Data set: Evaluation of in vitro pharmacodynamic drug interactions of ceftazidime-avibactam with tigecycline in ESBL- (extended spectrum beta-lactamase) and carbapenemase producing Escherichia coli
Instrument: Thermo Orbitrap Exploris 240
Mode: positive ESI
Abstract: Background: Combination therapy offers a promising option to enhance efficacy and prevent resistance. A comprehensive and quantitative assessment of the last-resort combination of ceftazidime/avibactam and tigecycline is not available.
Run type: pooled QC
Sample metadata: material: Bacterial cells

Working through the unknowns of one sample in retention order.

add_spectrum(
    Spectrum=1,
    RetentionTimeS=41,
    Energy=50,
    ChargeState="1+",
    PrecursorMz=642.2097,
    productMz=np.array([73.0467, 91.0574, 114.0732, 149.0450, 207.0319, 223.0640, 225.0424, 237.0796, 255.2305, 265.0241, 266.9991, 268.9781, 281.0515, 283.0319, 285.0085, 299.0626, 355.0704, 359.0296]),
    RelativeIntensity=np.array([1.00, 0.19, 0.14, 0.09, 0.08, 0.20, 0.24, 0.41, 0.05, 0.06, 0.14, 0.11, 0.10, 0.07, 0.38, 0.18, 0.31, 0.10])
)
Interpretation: Reads as siloxane background ion. Confidence 0.95.

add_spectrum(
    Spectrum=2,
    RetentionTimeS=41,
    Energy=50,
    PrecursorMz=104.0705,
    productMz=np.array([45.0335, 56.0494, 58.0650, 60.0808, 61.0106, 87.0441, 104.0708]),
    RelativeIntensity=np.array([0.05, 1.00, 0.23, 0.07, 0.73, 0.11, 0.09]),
    ann=["C2H5O+ (C2H5NO lost)", "C3H6N+ (CH4O2 lost)", "C3H8N+ (CH2O2 lost)", "C3H10N+ (CO2 lost)", "", "C4H7O2+ (NH3 lost)", "precursor"]
)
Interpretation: Likely formula C4H9NO2 ([M+H]+, ion C4H10NO2+). Confidence 0.86.
Possible structures for C4H9NO2 [M+H]+ (probability): (3-aminooxetan-3-yl)methanol, NC1(CO)COC1 0.11; not listed 0.89

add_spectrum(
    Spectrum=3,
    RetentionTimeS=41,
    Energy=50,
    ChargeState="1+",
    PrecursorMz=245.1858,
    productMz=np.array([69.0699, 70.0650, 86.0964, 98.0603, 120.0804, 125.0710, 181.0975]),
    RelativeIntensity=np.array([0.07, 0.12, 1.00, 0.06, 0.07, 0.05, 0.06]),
    ann=["C5H9+", "C4H8N+", "C5H12N+", "C5H8NO+", "C8H10N+", "C6H9N2O+", ""]
)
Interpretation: Tentatively H-Leu-Ile-OH, CCC(C)C(NC(=O)C(N)CC(C)C)C(=O)O or a related isomer (C12H24N2O3, [M+H]+). Confidence 0.57.
